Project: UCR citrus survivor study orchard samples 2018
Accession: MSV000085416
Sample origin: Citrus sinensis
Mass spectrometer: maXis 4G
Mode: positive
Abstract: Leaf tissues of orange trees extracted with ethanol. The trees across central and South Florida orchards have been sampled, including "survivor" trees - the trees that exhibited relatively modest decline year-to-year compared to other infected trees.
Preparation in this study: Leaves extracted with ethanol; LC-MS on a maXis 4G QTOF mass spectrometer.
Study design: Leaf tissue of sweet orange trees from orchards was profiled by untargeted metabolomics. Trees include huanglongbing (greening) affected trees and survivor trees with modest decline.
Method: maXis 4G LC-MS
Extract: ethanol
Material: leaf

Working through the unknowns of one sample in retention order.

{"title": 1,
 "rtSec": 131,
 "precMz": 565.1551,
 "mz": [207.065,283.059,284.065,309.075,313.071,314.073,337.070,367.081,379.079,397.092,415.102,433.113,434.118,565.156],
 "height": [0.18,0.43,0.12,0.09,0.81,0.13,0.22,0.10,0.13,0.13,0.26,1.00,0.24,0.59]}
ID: [M+H]+ of C26H28O14; a weak lead is O=c1cc(-c2ccc(O)cc2)oc2c(C3OC(CO)C(O)C(O)C3OC3OC(CO)C(O)C3O)c(O)cc(O)c12 or something close to it.
Chance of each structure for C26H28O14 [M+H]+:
  0.10 Isovitexin 2''-O-arabinoside, O=c1cc(-c2ccc(O)cc2)oc2cc(O)c(C3OC(CO)C(O)C(O)C3OC3OCC(O)C(O)C3O)c(O)c12
  0.06 O=c1cc(-c2ccc(O)cc2)oc2c(C3OC(CO)C(O)C(O)C3OC3OCC(O)C(O)C3O)c(O)cc(O)c12
  0.04 O=c1cc(-c2ccc(O)cc2)oc2c(C3OC(CO)C(O)C(O)C3OC3OC(CO)C(O)C3O)c(O)cc(O)c12
  0.80 other
Peak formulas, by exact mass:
  207.065 C11H11O4+
  283.059 C16H11O5+
  309.075 C18H13O5+
  313.071 C17H13O6+
  337.070 C19H13O6+
  367.081 C20H15O7+
  397.092 C21H17O8+
  415.102 C21H19O9+
  433.113 C21H21O10+
  565.156 precursor

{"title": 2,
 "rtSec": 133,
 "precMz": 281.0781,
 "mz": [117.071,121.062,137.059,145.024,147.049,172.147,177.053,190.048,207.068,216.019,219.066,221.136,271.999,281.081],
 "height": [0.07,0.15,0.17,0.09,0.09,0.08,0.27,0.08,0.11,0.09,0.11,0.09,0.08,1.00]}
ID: No formula scored well. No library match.

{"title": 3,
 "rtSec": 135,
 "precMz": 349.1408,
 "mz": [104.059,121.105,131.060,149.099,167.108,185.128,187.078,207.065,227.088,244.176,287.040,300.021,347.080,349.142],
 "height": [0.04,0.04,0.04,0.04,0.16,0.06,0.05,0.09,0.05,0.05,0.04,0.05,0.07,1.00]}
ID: Composition C20H22NaO4+; not identified further. This ion alone may not settle the call.

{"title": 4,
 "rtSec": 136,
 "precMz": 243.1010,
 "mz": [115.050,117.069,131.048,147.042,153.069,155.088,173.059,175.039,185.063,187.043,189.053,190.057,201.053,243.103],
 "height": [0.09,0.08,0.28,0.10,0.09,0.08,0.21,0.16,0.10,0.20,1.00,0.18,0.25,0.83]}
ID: Neutral losses: C3H6 to 201.053, C5H8 to 175.039. Formula candidates: C15H15O3+ (54% of fragment height). Assuming C15H15O3+: fragment formulas: 201.053 C12H9O3+, 189.053 C11H9O3+, 175.039 C10H7O3+, 173.059 C11H9O2+, 153.069 C12H9+, 131.048 C9H7O+, 117.069 C9H9+. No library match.

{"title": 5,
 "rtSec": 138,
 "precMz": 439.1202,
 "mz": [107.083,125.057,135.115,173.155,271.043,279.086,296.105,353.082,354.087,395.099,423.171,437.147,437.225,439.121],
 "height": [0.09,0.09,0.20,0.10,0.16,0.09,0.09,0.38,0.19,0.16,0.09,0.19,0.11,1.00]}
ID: Tentative composition C18H24NaO11+.

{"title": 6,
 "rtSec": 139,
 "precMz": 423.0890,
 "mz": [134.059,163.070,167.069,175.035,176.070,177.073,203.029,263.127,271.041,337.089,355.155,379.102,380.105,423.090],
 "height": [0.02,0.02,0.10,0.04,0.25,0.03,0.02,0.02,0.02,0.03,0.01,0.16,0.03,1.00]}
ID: Likely formula C17H20O11 ([M+Na]+, ion C17H20NaO11+).

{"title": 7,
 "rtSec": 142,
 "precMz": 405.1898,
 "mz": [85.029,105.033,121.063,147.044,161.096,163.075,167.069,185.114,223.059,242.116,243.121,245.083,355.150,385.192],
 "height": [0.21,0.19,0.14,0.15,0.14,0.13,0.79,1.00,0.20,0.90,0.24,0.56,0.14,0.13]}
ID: Composition C22H29O7+; not identified further. A better scan would help confirm this.

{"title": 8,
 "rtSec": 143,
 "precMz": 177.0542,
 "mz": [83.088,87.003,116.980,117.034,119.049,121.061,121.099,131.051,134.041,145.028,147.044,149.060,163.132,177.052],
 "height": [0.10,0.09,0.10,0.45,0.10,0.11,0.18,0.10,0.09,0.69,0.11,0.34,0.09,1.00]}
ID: Neutral losses: CO to 149.060, CH2O to 147.044, CH4O to 145.028, C2H4O2 to 117.034. Formula candidates: C10H9O3+ (38% of fragment height). Assuming C10H9O3+: fragments: 149.060 C9H9O2+, 147.044 C9H7O2+, 145.028 C9H5O2+, 119.049 C8H7O+, 117.034 C8H5O+. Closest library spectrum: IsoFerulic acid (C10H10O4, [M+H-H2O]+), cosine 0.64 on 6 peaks; too weak to name it.

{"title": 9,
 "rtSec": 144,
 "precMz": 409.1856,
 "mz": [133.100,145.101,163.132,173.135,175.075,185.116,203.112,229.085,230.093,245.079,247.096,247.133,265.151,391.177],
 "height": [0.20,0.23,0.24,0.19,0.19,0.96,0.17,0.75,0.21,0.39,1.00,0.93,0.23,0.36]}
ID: Neutral losses: C6H10O5 to 247.133. Small ions: 163.132 C8H19O3+, 145.101 C11H13+. No formula scored well. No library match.

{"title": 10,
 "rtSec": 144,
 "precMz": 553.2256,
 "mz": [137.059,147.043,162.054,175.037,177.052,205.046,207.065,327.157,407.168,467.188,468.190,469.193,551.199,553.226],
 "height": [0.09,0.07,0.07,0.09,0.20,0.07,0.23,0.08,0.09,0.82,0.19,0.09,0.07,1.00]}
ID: Composition C25H38NaO12+; not identified further. A better scan would help confirm this.
Peak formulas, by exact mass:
  137.059 C8H9O2+
  147.043 C9H7O2+
  177.052 C8H10NaO3+
  205.046 C9H10NaO4+
  207.065 C11H11O4+
  327.157 C18H24NaO4+
  553.226 precursor

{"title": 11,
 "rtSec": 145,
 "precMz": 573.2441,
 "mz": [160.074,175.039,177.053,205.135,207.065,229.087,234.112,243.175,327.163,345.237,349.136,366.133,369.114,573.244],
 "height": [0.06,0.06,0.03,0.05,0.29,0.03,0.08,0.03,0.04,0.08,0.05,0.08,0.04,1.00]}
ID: Tentative composition C29H37N2O10+. A better scan would help confirm this.
Peak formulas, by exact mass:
  175.039 C10H7O3+
  207.065 C11H11O4+
  229.087 C17H11N+•
  234.112 C13H16NO3+
  243.175 C17H23O+
  327.163 C13H27O9+
  366.133 C21H20NO5+
  573.244 precursor

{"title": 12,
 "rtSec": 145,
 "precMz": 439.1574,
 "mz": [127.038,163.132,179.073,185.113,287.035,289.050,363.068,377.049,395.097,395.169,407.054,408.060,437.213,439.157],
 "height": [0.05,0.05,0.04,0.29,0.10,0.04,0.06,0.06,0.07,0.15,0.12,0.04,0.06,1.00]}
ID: Composition C19H28NaO10+; not identified further. A better scan would help confirm this.
Peak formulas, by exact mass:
  127.038 C6H7O3+
  163.132 C8H19O3+
  185.113 C8H18NaO3+
  287.035 C9H12NaO9+
  395.169 C18H28NaO8+ (loss of CO2)
  439.157 precursor

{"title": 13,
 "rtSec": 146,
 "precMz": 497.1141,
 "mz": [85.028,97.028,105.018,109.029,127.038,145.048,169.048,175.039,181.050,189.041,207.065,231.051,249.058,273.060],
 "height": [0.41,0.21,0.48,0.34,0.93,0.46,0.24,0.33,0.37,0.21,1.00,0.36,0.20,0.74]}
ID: Tentative composition C18H25O16+. A better scan would help confirm this.
Peak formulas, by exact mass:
  85.028 C4H5O2+
  97.028 C5H5O2+
  105.018 C3H5O4+
  109.029 C6H5O2+
  127.038 C6H7O3+
  145.048 C6H9O4+
  169.048 C8H9O4+
  175.039 C10H7O3+
  181.050 C9H9O4+
  207.065 C11H11O4+
  231.051 C9H11O7+
  249.058 C9H13O8+
  273.060 C11H13O8+

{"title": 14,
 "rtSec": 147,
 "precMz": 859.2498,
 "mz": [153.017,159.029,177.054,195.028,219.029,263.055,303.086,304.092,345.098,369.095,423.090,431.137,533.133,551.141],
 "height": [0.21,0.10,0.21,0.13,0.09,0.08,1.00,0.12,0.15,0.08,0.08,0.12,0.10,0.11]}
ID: Likely formula C37H46O23 ([M+H]+, ion C37H47O23+).
Peak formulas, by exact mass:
  153.017 C7H5O4+
  159.029 C6H7O5+
  177.054 C10H9O3+
  195.028 C9H7O5+
  219.029 C11H7O5+
  263.055 C13H11O6+
  303.086 C16H15O6+
  369.095 C20H17O7+
  423.090 C19H19O11+
  431.137 C15H27O14+
  533.133 C18H29O18+
  551.141 C18H31O19+

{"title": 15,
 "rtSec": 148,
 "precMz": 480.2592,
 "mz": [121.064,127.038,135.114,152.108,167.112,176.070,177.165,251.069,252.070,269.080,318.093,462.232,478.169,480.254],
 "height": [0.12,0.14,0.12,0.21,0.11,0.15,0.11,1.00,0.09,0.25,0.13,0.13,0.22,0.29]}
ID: Likely formula C25H37NO8 ([M+H]+, ion C25H38NO8+). A better scan would help confirm this.
Peak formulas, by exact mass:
  121.064 C8H9O+
  127.038 C6H7O3+
  176.070 C10H10NO2+
  251.069 C16H11O3+
  480.254 precursor

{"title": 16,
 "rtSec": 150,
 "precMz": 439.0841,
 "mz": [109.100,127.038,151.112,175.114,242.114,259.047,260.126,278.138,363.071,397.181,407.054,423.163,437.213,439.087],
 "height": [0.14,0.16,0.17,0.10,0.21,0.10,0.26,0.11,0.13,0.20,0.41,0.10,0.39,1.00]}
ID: Small ions: 151.112 C10H15O+, 109.100 C8H13+. No formula scored well. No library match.

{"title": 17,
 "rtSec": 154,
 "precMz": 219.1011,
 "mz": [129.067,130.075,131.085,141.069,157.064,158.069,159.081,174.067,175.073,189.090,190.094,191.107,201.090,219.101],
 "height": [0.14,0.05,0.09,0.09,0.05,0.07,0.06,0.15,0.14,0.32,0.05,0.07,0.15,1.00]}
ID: Likely formula C13H16O4 ([M+H-H2O]+, ion C13H15O3+). A better scan would help confirm this.
Chance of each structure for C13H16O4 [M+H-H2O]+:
  0.36 COc1cc(C2OCC3COCC32)ccc1O
  0.13 COc1cc(C23COCC2COC3)ccc1O
  0.51 other
Peak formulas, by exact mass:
  131.085 C10H11+ (loss of C3H4O3)
  141.069 C11H9+ (loss of C2H6O3)
  157.064 C11H9O+ (loss of C2H6O2)
  174.067 C11H10O2+•
  189.090 C12H13O2+ (loss of CH2O)
  191.107 C12H15O2+ (loss of CO)
  201.090 C13H13O2+ (loss of H2O)
  219.101 precursor

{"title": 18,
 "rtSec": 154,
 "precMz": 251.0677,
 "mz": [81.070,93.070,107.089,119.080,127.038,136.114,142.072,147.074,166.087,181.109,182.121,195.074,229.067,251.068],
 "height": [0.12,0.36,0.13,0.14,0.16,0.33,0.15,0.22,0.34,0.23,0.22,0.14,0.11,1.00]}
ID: Small ions: 119.080 C4H11N2O2+, 93.070 C7H9+, 81.070 C6H9+. No formula scored well. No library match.

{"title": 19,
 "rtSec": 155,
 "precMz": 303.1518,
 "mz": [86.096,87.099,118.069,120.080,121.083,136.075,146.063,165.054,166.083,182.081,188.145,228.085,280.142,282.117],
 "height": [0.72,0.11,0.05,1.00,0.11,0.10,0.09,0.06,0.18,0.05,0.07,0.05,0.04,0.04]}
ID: Small ions: 120.080 C8H10N+, 86.096 C5H12N+. Often a marker: 120.080 (phenylalanine immonium), 86.096 (leucine or isoleucine immonium); isomers are possible. Formula candidates: C17H23N2OS+ (49% of fragment height). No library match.

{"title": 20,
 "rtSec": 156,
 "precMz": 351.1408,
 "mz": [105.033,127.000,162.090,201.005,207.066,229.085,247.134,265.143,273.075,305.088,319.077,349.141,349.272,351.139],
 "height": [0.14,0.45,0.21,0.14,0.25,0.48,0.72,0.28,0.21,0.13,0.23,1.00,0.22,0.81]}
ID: Tentative composition C16H24NaO7+. A better scan would help confirm this.

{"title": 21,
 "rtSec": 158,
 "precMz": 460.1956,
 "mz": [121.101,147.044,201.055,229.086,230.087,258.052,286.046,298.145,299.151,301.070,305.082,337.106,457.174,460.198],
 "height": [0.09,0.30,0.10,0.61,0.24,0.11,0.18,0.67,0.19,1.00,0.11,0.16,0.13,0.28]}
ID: Likely formula C24H29NO8 ([M+H]+, ion C24H30NO8+). A better scan would help confirm this.
Chance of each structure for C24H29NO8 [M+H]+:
  0.17 CN(CCc1ccc(OC2OC(CO)C(O)C(O)C2O)cc1)C(=O)C=Cc1ccc(O)cc1 (in silico)
  0.83 other
Peak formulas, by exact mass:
  121.101 C9H13+
  147.044 C9H7O2+
  201.055 C12H9O3+
  229.086 C14H13O3+
  230.087 C6H16NO8+
  258.052 C14H10O5+•
  286.046 C15H10O6+•
  299.151 C18H21NO3+•
  301.070 C16H13O6+
  460.198 precursor

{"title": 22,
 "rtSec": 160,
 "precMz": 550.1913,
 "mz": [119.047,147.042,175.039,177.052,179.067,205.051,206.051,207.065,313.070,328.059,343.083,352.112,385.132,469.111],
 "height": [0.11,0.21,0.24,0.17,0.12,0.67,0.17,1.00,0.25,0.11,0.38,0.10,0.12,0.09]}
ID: Likely formula C26H31NO12 ([M+H]+, ion C26H32NO12+). A better scan would help confirm this.
Chance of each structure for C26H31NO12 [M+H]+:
  0.13 COc1cc(C(O)C(CO)Oc2c(OC)cc(C=CC(=O)NC(CCC(=O)O)C(=O)O)cc2OC)ccc1O (in silico)
  0.87 other
Peak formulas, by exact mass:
  175.039 C10H7O3+
  207.065 C11H11O4+
  313.070 C17H13O6+
  385.132 C14H25O12+
  469.111 C24H21O10+ (loss of C2H11NO2)

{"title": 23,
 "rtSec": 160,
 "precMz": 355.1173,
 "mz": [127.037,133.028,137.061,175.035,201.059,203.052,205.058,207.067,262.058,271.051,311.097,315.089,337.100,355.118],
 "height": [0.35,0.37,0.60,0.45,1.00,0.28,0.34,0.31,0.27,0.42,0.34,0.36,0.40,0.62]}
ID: Composition C20H19O6+; not identified further. A better scan would help confirm this. Much of the strong signal is not assigned to this ion.

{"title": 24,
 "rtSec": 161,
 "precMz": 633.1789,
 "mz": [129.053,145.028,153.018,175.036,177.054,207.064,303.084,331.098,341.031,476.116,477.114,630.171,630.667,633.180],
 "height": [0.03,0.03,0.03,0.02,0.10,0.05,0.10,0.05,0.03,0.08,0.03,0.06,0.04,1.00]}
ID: Likely Neohesperidin, COc1ccc(C2CC(=O)c3c(O)cc(OC4OC(CO)C(O)C(O)C4OC4OC(C)C(O)C(O)C4O)cc3O2)cc1O or a close isomer (C28H34O15, [M+Na]+).
Chance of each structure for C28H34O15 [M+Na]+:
  0.07 COc1cc(C2CC(=O)c3c(O)cc(OC4OC(CO)C(O)C(O)C4OC4OC(C)C(O)C(O)C4O)cc3O2)ccc1O
  0.07 COc1ccc(C=CC(=O)c2c(O)cc(OC3OC(CO)C(O)C(O)C3OC3OC(C)C(O)C(O)C3O)cc2O)cc1O
  0.06 Neohesperidin, COc1ccc(C2CC(=O)c3c(O)cc(OC4OC(CO)C(O)C(O)C4OC4OC(C)C(O)C(O)C4O)cc3O2)cc1O
  0.06 Hesperidin, COc1ccc(C2CC(=O)c3c(O)cc(OC4OC(COC5OC(C)C(O)C(O)C5O)C(O)C(O)C4O)cc3O2)cc1O
  0.74 other
Peak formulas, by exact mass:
  129.053 C4H10NaO3+
  145.028 C9H5O2+
  153.018 C7H5O4+
  175.036 C8H8NaO3+
  177.054 C10H9O3+
  207.064 C11H11O4+
  331.098 C12H20NaO9+
  341.031 C8H14NaO13+
  476.116 C19H24O14+•
  477.114 C26H21O9+
  633.180 precursor

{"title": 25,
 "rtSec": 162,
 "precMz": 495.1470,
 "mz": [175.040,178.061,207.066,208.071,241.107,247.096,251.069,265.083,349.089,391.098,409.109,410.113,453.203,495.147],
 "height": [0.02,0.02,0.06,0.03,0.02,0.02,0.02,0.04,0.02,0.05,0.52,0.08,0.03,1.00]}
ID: [M+Na]+ of C21H28O12; a weak lead is COc1cc(C=CC(=O)OCC2OC(OC(C)(C)C(=O)O)C(O)C(O)C2O)cc(OC)c1O or something close to it.
Chance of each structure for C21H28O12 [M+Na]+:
  0.70 COc1cc(C=CC(=O)OCC2OC(OC(C)(C)C(=O)O)C(O)C(O)C2O)cc(OC)c1O
  0.30 other
Peak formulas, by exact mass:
  265.083 C15H14NaO3+
  349.089 C15H18NaO8+
  391.098 C17H20NaO9+
  495.147 precursor

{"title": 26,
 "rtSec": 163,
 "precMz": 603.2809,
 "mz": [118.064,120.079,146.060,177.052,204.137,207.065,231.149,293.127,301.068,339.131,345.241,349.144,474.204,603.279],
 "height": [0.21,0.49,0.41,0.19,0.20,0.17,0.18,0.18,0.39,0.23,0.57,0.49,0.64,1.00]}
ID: Likely formula C33H38N4O7 ([M+H]+, ion C33H39N4O7+).
Peak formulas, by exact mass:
  118.064 C8H8N+
  146.060 C9H8NO+
  177.052 C8H7N3O2+•
  204.137 C13H18NO+
  231.149 C14H19N2O+
  293.127 C18H17N2O2+
  339.131 C19H19N2O4+
  345.241 C22H33O3+
  474.204 C32H28NO3+
  603.279 precursor

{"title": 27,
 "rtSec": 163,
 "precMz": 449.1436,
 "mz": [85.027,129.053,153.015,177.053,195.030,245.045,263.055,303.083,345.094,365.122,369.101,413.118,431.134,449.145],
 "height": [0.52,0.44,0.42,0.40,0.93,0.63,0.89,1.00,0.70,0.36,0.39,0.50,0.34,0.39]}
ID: Likely formula C22H24O10 ([M+H]+, ion C22H25O10+).

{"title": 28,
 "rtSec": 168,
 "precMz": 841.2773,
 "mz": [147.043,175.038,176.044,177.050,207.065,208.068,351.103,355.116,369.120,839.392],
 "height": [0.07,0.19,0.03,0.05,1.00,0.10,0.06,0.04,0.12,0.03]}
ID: Likely formula C38H48O21 ([M+H]+, ion C38H49O21+).
Chance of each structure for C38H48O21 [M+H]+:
  0.09 COc1cc(C=CC(=O)OC2C(O)C(CO)OC2(CO)OCC2(OC3OC(COC(=O)C=Cc4ccccc4)C(O)C(O)C3O)OC(CO)C(O)C2O)cc(OC)c1O (in silico)
  0.03 COc1cc(C=CC(=O)OCC2OC(OC3(CO)OC(CO)C(OC(=O)C=Cc4ccccc4)C3OC3OC(CO)C(O)C(O)C3O)C(O)C(O)C2O)cc(OC)c1O (in silico)
  0.88 other
Peak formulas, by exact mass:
  147.043 C9H7O2+
  175.038 C10H7O3+
  207.065 C11H11O4+

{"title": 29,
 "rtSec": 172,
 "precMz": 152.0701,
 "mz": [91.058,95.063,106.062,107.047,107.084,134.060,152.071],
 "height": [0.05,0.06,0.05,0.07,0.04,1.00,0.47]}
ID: Likely N-Methylanthranilic Acid, CNc1ccccc1C(=O)O (C8H9NO2, [M+H]+). A better scan would help confirm this.
Chance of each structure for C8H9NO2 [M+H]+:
  0.75 N-Methylanthranilic Acid, CNc1ccccc1C(=O)O
  0.04 1,3-dihydroindole-2,2-diol, OC1(O)Cc2ccccc2N1
  0.21 other
Peak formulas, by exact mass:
  134.060 C8H8NO+ (loss of H2O)
  152.071 precursor
